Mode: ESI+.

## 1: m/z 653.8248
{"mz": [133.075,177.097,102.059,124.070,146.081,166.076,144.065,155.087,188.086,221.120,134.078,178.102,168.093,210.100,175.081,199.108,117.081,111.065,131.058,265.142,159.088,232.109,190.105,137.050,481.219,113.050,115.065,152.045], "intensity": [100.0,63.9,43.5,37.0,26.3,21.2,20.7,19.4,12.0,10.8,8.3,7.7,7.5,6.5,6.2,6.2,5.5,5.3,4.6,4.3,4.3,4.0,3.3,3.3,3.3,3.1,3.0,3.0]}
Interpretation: Small ions: 146.081 C6H12NO3+, 111.065 C4H7N4+. RT 3.2 min.

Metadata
Sample origin: Homo sapiens
Instrument: maXis
Method: organic extract, maXis
Material: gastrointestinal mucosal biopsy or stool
Data set: Human dataset
Tags: Human, Gastrointestinal tract
